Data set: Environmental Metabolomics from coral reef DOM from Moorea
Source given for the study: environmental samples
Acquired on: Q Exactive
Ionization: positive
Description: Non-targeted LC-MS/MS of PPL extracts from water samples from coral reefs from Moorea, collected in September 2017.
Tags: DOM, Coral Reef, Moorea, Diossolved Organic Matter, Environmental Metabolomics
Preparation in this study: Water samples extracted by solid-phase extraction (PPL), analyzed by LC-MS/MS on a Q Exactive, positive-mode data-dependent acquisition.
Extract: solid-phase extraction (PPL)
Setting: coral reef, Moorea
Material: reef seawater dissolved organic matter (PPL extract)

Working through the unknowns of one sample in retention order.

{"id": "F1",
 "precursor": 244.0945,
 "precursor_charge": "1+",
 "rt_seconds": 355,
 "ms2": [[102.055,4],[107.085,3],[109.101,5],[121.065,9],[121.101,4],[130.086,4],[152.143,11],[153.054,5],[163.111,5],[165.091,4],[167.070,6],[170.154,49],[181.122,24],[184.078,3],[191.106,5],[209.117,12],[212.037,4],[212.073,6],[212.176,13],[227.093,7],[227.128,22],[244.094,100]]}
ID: Composition C12H15NNaO3+; not identified further. This ion alone may not settle the call.

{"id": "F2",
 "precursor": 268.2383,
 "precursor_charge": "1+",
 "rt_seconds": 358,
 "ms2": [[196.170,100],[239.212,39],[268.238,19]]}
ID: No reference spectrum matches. Tentative formulas, best first: C15H30N3O+ (88% of fragment height). Under C15H30N3O+: main product ions: 239.212 C14H27N2O+, 196.170 C12H22NO+.

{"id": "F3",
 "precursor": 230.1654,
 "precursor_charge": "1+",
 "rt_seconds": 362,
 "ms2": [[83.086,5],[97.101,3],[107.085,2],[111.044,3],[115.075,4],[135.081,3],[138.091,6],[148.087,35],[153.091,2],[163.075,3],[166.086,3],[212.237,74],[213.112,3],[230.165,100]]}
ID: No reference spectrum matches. No confident formula. By mass alone: 148.087 C8H10N3+, 83.086 C6H11+.
